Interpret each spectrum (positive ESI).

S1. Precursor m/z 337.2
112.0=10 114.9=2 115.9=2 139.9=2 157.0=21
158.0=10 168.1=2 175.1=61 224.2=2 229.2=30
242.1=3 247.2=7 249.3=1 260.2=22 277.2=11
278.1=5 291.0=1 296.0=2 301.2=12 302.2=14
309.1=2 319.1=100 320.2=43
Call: Ion formula probably C12H25N4O7+. The call may need more than this one scan. Eluted at 596 s. CE 35.

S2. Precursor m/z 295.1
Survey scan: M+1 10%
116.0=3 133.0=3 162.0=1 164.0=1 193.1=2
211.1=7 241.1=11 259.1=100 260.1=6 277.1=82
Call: Ion formula probably C11H23N2O7+. The call may need more than this one scan. Eluted at 629 s. CE 35.

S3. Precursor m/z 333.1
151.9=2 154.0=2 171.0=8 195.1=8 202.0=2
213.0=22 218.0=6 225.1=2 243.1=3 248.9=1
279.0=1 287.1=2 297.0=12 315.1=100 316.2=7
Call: Ion formula probably C14H18N2NaO6+. The call may need more than this one scan. Eluted at 639 s. CE 35.

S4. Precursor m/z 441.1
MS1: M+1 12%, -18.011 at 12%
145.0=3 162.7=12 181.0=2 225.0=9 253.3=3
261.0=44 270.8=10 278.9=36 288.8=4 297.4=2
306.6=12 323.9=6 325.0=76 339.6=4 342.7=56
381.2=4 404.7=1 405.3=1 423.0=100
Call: Ion formula probably C17H22NaO12+. The call may need more than this one scan. Eluted at 728 s. CE 35.

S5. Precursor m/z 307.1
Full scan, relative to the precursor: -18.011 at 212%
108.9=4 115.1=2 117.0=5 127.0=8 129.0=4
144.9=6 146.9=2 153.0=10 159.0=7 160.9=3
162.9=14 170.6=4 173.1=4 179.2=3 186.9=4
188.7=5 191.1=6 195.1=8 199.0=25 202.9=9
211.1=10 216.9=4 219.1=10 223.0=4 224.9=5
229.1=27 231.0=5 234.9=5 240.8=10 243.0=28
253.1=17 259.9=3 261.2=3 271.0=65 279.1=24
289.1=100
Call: Ion formula probably C12H19O9+. The call may need more than this one scan. Eluted at 756 s. CE 35.

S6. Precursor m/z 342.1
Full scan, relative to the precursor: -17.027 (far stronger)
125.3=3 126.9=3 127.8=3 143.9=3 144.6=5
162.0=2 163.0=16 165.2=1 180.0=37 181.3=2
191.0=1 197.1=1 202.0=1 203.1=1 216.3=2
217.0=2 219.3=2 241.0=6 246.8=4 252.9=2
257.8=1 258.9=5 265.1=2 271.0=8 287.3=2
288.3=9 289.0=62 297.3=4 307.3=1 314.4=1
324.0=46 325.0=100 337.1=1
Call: Ion formula probably C12H24NO10+. The call may need more than this one scan. Eluted at 815 s. CE 35.

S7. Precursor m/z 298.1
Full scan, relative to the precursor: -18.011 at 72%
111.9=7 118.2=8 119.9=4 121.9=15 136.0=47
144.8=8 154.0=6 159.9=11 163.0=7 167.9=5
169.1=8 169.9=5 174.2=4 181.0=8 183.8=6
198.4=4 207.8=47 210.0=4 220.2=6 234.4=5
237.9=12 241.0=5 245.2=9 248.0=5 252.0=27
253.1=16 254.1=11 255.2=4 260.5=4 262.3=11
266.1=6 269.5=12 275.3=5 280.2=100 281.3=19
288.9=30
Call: Ion formula probably C11H24NO8+. The call may need more than this one scan. Eluted at 856 s. CE 35.

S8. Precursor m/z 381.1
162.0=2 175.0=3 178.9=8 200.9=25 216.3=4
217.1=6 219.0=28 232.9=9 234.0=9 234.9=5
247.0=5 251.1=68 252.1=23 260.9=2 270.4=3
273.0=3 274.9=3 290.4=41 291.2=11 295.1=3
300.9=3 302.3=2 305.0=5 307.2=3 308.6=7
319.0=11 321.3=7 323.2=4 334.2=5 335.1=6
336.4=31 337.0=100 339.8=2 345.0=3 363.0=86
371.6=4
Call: Ion formula probably C15H18NaO10+. The call may need more than this one scan. Eluted at 987 s. CE 35.

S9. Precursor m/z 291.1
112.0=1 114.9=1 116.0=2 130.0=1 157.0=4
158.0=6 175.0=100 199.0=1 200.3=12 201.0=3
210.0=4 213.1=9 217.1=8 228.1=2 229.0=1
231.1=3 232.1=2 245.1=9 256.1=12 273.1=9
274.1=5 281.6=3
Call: Tentatively Argininosuccinic acid, N=C(NCCCC(N)C(=O)O)NC(CC(=O)O)C(=O)O (C10H18N4O6, [M+H]+). The call may need more than this one scan. Eluted at 1034 s. CE 35.
Chance of each structure for C10H18N4O6 [M+H]+: 60% Argininosuccinic acid, N=C(NCCCC(N)C(=O)O)NC(CC(=O)O)C(=O)O; 40% other

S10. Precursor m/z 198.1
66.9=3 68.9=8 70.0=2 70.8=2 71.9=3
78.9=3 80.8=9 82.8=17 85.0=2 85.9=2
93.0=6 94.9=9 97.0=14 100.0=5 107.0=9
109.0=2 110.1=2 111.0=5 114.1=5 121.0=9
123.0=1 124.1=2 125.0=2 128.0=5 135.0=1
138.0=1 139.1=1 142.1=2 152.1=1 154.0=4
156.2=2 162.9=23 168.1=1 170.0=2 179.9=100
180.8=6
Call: Ion formula probably C6H16NO6+. The call may need more than this one scan. Eluted at 1072 s. CE 35.

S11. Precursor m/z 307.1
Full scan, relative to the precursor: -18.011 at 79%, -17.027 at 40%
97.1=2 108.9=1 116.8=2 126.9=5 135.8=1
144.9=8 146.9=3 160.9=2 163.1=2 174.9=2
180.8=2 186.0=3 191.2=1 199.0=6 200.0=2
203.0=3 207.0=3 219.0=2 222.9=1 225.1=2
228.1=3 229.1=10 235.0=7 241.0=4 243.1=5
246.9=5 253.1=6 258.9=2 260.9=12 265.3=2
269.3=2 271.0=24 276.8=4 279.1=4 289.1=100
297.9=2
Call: Ion formula probably C12H19O9+. The call may need more than this one scan. Eluted at 1206 s. CE 35.

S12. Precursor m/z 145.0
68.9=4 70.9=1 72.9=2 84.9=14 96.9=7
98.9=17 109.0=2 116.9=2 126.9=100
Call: Ion formula probably C6H9O4+. The call may need more than this one scan. Eluted at 1228 s. CE 35.

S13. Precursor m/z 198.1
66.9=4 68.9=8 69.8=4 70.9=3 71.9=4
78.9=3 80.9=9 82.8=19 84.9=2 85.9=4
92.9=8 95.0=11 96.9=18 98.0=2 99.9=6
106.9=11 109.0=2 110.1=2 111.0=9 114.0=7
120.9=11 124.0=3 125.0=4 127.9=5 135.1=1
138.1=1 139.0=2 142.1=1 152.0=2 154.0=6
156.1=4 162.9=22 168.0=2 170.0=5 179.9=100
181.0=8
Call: Ion formula probably C6H16NO6+. The call may need more than this one scan. Eluted at 1280 s. CE 35.

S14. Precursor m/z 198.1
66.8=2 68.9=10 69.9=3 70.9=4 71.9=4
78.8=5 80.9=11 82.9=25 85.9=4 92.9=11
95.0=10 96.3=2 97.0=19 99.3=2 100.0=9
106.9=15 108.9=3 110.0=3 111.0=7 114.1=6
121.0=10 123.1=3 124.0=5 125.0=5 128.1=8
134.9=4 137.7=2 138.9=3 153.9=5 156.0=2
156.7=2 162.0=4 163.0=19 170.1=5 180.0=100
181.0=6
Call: Ion formula probably C6H16NO6+. The call may need more than this one scan. Eluted at 1336 s. CE 35.

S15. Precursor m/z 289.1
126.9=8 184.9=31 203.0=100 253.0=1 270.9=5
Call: Ion formula probably C10H18NaO8+. The call may need more than this one scan. Eluted at 1563 s. CE 35.

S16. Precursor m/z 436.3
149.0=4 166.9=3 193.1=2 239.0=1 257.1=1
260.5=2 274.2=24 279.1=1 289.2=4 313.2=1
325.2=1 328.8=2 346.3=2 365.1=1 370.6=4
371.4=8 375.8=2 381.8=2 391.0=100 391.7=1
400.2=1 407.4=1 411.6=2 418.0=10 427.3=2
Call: Ion formula probably C26H46NO4+. The call may need more than this one scan. Eluted at 1632 s. CE 35.

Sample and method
Organisms in the study include: Daucus carota, Capsicum annuum, Malus pumila, Brassica oleracea var. italica
Instrument: LTQ-FT (Thermo Fisher Scientific)
This injection: tissue: flesh of fruit; organism: Vitis sp.; isolate: KDRI2022_SE62_KP007
Title: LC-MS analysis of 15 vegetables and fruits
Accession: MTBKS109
